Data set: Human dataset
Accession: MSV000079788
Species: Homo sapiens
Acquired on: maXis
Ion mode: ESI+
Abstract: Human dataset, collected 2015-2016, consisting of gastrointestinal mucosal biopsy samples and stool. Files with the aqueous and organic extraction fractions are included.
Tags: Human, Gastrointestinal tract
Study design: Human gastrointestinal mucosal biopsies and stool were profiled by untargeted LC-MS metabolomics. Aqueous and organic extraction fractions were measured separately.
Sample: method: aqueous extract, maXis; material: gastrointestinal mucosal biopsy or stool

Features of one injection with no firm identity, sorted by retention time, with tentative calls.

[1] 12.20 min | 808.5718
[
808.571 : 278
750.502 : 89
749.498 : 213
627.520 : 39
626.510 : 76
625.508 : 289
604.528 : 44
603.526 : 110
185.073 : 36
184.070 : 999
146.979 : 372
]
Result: Best ion formula, uncertain: C46H81NO8P+. The selected precursor is its M+2 isotope peak.

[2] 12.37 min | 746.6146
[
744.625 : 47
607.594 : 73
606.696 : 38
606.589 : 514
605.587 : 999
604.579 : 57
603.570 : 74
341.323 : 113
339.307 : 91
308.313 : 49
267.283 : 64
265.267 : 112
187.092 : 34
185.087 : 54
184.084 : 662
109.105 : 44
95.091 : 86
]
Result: Best ion formula, uncertain: C41H85N3O6P+. This scan alone may not settle the call.
Annotated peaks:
  m/z 184.084 C4H15N3O3P+
  m/z 606.589 C38H76N3O2+

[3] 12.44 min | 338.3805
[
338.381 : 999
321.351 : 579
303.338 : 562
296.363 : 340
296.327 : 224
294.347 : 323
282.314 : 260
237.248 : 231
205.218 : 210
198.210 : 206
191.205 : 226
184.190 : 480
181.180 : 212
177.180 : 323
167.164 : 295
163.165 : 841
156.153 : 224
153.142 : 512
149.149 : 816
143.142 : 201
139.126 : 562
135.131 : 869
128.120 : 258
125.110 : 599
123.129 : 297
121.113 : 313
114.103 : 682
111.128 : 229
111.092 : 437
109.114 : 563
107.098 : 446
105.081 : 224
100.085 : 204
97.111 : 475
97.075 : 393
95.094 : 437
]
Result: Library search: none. Formula: undetermined. Small ions: 111.092 C6H11N2+.

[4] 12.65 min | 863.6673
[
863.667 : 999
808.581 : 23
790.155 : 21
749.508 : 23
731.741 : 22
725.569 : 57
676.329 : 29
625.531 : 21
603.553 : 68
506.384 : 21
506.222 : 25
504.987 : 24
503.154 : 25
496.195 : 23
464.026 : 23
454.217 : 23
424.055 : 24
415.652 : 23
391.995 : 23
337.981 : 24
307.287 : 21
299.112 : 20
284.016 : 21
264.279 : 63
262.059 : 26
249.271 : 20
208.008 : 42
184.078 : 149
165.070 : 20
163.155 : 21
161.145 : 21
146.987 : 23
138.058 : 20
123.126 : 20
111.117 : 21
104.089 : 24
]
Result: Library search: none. Formula: undetermined. Small ions: 163.155 C6H19N4O+, 111.117 C8H15+.

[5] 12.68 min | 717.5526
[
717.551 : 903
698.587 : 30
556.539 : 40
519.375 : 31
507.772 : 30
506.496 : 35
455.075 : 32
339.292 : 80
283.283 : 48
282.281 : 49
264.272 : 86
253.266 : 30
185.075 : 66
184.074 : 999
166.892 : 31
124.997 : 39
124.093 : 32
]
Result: Tentatively the lipid SM 34:2;O3 (C39H77N2O7P, [M+H]+).

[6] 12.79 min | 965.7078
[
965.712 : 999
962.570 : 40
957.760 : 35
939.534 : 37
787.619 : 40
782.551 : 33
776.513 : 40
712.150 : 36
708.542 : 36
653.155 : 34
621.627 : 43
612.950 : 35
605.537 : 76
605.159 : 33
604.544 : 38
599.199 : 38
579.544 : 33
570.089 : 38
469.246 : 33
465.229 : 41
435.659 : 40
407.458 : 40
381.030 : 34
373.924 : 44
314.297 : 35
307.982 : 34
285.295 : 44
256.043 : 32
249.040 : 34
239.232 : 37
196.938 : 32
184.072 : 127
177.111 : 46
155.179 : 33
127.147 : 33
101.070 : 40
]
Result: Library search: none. Formula: undetermined. Small ions: 155.179 C11H23+, 127.147 C9H19+, 101.070 C4H9N2O+.

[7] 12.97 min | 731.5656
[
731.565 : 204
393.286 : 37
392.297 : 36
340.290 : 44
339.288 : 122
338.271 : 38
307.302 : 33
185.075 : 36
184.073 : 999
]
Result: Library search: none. Ranked ion formulas (unconfirmed): C40H80N2O7P+ (score 0.13, explains 83%).

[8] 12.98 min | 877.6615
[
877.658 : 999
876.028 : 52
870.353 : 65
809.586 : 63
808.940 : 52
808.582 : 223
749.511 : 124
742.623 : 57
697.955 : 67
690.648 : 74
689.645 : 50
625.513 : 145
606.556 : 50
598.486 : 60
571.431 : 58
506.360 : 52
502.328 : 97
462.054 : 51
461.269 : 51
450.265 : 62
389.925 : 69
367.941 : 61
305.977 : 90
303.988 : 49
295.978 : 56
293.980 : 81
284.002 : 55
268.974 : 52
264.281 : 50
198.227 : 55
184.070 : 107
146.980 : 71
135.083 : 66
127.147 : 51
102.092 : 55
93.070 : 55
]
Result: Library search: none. Formula: undetermined. Small ions: 127.147 C9H19+, 102.092 C5H12NO+, 93.070 C7H9+.

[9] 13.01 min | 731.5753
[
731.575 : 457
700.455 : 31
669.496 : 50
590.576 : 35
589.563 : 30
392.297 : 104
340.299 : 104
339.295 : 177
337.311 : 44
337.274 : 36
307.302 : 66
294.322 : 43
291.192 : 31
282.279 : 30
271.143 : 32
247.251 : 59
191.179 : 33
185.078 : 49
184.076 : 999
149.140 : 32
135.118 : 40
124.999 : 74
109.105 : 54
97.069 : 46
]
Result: Best ion formula, uncertain: C41H81NO7P+. The selected precursor is its M+1 isotope peak.

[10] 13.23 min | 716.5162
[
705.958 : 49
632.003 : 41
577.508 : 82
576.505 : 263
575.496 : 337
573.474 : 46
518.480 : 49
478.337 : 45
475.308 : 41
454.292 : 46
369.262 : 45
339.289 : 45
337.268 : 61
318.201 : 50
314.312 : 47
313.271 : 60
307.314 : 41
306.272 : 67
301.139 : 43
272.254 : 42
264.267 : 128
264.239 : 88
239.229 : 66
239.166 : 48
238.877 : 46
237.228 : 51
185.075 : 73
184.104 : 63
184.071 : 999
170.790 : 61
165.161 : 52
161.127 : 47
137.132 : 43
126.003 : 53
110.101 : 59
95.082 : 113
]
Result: Best ion formula, uncertain: C39H75NO8P+. Class: Glycerophospholipids.
Annotated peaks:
  m/z 137.132 C10H17+
  m/z 184.071 C5H15NO4P+
  m/z 264.267 C18H34N+
  m/z 301.139 C11H26O7P+
  m/z 313.271 C19H37O3+
  m/z 339.289 C21H39O3+
  m/z 369.262 C21H37O5+
  m/z 454.292 C21H45NO7P+

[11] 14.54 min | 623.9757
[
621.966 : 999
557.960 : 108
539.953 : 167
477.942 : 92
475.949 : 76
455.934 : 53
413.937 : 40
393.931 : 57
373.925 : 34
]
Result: Likely inorganic or metal-containing ion.
